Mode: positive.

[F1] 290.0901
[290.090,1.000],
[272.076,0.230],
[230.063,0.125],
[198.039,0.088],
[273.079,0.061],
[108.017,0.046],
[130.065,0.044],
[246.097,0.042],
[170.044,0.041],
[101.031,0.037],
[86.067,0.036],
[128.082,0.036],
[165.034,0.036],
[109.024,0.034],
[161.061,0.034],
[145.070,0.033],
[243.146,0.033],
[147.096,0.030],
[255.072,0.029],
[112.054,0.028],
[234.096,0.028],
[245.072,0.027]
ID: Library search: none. Formula: undetermined. By mass alone: 130.065 C9H8N+, 128.082 C5H10N3O+. Often a marker: 130.065 (indole methylene); isomers are possible. It comes off at 103 s.

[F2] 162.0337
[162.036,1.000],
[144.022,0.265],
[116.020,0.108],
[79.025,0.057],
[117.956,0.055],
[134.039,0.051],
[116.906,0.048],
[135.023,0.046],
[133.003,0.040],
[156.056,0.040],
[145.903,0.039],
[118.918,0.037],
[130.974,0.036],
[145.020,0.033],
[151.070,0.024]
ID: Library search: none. Formula: undetermined. Precursor loses H2O to 144.022, CO to 134.039. It comes off at 86 s.

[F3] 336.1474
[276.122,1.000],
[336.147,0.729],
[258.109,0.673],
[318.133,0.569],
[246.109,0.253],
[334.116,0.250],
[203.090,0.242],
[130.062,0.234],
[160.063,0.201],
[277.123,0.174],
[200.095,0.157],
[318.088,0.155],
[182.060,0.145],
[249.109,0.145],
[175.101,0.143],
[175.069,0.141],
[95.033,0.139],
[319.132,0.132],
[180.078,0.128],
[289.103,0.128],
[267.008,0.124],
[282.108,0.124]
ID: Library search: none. Ranked ion formulas (unconfirmed): C17H22NO6+ (49% of fragment height). It comes off at 72 s.

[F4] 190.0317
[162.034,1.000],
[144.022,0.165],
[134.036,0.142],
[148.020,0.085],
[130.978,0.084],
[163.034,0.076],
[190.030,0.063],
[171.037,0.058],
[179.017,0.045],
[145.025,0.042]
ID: Likely calcium adduct ion: CaC6H13NOCl+. Confidence 0.62. It comes off at 91 s.

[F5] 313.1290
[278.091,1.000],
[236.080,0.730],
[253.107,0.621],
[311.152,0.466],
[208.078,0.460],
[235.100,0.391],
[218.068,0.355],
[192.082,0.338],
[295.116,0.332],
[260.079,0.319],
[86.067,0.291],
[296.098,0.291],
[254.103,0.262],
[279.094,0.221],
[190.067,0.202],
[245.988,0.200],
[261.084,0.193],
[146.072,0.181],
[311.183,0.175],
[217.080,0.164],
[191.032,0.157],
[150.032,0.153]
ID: Ion formula probably C15H21O7+. This spectrum alone may not be enough to confirm it. Much of the strong signal is not assigned to this ion. It comes off at 98 s.

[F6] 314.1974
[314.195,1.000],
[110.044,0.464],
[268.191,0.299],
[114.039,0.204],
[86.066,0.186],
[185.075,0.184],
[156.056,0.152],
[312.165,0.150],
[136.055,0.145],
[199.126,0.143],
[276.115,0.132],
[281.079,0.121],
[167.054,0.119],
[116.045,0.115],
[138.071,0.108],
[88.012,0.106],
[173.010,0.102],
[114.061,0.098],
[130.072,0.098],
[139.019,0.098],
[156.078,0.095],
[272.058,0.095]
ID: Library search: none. Formula: undetermined. Precursor loses CH2O2 to 268.191. By mass alone: 156.056 C9H6N3+. It comes off at 71 s.

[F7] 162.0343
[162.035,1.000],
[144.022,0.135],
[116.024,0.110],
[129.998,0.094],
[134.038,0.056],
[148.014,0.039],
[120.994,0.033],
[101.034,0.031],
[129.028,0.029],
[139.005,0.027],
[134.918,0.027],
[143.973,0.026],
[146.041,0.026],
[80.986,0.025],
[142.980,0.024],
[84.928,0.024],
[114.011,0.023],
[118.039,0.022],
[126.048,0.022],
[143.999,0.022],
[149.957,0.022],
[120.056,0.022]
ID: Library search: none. Formula: undetermined. Precursor loses H2O to 144.022, CO to 134.038. By mass alone: 101.034 C3H5N2O2+. It comes off at 88 s.

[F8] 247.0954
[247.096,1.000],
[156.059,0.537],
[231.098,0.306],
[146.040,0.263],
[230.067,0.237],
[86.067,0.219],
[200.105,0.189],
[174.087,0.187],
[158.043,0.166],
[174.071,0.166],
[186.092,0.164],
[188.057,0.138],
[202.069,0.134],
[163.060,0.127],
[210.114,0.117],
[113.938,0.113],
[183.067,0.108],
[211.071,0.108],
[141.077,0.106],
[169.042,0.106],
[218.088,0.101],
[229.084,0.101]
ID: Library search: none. Formula: undetermined. Precursor loses NH3 to 230.067, H2O to 229.084. By mass alone: 141.077 C5H9N4O+. It comes off at 85 s.

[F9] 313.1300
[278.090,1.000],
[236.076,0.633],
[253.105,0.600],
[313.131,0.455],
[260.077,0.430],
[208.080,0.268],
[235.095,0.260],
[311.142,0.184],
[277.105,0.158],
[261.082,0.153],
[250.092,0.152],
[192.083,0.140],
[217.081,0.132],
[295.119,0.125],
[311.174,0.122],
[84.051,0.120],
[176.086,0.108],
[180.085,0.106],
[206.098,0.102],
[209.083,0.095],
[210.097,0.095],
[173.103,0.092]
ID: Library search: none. Formula: undetermined. Precursor loses H2O to 295.119. By mass alone: 173.103 C6H13N4O2+. It comes off at 99 s.

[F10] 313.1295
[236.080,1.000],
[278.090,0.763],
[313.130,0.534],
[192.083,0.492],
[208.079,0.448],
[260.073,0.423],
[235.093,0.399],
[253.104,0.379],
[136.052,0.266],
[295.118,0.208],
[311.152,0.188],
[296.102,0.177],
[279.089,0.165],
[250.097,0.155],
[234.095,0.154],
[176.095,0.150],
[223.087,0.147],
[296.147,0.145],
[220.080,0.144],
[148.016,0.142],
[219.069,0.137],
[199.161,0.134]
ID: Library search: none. Formula: undetermined. Precursor loses NH3 to 296.102, H2O to 295.118, H2O + NH3 to 278.090. It comes off at 97 s.

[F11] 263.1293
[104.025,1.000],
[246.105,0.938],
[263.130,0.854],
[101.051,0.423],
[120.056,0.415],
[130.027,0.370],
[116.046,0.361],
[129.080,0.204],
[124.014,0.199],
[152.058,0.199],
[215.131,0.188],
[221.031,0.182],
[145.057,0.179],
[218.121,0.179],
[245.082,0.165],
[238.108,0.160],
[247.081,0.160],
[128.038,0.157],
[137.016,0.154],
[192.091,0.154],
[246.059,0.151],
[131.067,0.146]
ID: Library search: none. Formula: undetermined. It comes off at 110 s.

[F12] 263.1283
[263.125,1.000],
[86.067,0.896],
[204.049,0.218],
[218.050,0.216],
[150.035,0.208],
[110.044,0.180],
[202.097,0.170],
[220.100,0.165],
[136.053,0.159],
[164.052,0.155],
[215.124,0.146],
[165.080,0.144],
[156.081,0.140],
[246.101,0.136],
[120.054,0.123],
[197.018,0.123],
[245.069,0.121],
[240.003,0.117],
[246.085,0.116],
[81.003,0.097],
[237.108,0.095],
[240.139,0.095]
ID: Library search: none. Formula: undetermined. Precursor loses NH3 to 246.101, CH4S to 215.124. By mass alone: 156.081 C11H10N+. It comes off at 81 s.

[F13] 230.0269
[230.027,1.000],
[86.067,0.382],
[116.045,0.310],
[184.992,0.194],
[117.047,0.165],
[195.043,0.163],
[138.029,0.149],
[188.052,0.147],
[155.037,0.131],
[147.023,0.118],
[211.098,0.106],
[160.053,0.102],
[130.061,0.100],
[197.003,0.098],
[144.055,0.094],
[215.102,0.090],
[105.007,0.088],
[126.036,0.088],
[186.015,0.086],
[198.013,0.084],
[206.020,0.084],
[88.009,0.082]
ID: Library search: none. Formula: undetermined. By mass alone: 138.029 C5H4N3O2+. It comes off at 86 s.

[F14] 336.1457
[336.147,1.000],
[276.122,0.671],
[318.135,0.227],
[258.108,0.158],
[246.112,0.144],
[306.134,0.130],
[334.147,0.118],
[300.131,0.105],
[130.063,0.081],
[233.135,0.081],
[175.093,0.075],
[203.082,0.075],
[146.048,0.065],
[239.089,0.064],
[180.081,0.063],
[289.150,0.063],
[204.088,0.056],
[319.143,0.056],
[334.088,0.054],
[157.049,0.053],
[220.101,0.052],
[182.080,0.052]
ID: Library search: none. Ranked ion formulas (unconfirmed): C17H22NO6+ (48% of fragment height). If right, neutral C17H21NO6, [M+H]+. If C17H22NO6+: fragments: 318.135 C17H20NO5+, 306.134 C16H20NO5+, 276.122 C15H18NO4+, 246.112 C14H16NO3+, 180.081 C13H10N+, 157.049 C7H9O4+. Precursor loses H2O to 318.135, CH2O to 306.134, C2H4O2 to 276.122. It comes off at 73 s.

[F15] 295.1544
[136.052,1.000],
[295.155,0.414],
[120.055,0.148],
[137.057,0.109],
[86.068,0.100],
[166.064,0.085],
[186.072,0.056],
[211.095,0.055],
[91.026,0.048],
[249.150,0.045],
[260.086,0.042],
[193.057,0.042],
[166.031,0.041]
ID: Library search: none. Ranked ion formulas (unconfirmed): C16H23O5+ (27% of fragment height). By mass alone: 120.055 C6H6N3+. It comes off at 88 s.

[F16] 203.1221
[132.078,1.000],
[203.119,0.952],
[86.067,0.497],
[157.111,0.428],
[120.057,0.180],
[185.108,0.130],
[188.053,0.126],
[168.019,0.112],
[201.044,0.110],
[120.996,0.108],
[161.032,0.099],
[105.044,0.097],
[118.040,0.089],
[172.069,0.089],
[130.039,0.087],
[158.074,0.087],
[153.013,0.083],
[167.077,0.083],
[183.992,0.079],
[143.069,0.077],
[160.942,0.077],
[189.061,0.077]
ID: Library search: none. Formula: undetermined. It comes off at 69 s.

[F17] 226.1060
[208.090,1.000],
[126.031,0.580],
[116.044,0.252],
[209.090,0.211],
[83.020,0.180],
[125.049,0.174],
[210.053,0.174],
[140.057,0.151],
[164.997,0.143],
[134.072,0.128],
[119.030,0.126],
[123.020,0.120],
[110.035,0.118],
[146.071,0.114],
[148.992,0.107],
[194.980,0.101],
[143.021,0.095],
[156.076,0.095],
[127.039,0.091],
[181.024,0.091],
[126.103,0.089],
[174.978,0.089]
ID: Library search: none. Formula: undetermined. By mass alone: 146.071 C8H8N3+, 127.039 C6H7O3+. It comes off at 74 s.

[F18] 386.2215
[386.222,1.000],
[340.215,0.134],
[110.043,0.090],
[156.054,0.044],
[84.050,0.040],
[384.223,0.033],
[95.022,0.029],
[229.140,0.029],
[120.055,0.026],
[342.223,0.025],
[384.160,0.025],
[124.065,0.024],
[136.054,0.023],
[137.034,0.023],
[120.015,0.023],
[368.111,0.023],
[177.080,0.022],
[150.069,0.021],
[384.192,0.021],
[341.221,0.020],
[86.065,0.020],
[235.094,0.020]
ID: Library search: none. Formula: undetermined. Precursor loses CH2O2 to 340.215. By mass alone: 120.055 C6H6N3+. It comes off at 107 s.

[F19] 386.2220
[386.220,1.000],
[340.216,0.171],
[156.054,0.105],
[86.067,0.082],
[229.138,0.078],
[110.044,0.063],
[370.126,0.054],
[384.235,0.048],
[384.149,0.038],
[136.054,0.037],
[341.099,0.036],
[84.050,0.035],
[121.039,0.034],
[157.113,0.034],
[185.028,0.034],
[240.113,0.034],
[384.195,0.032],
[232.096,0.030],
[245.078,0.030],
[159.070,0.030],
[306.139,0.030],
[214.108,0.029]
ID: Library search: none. Formula: undetermined. Precursor loses CH2O2 to 340.216. It comes off at 107 s.

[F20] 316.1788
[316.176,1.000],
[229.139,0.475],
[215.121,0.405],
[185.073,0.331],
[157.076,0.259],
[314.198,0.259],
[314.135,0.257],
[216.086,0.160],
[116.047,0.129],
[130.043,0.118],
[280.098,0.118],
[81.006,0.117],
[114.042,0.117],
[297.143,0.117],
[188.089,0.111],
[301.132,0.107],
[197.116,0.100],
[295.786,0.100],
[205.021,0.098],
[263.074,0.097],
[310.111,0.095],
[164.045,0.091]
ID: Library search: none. Formula: undetermined. By mass alone: 157.076 C10H9N2+. It comes off at 83 s.

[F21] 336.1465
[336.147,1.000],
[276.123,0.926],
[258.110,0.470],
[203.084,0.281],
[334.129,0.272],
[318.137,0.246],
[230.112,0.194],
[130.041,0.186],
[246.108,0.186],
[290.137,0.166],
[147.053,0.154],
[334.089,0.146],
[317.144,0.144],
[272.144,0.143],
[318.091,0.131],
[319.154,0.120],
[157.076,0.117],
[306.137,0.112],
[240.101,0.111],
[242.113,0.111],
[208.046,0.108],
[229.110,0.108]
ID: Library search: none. Formula: undetermined. Precursor loses C2H4O2 to 276.123. By mass alone: 157.076 C10H9N2+. It comes off at 72 s.

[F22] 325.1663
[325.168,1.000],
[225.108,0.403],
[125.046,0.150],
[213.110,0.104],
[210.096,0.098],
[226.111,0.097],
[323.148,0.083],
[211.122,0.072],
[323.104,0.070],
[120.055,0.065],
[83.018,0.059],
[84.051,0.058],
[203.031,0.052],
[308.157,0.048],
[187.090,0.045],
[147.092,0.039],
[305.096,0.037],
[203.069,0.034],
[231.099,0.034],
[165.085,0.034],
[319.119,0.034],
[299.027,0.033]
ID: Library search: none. Formula: undetermined. By mass alone: 147.092 C9H11N2+, 120.055 C6H6N3+. It comes off at 85 s.

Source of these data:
Species: Homo sapiens
Mass spectrometer: maXis
Study design: Evaluation of a fecal sampling kit by LC-MS, comparing swab storage solutions of 95% versus 100% ethanol. Kit components (swabs, solutions) and solvents were run as blanks alongside human fecal swab samples.
Material: feces on swab
Treatment: storage in 95% ethanol
Title: 20200205 FecalKit LCMS Evaluation
Keywords: fecal, swabs
Accession: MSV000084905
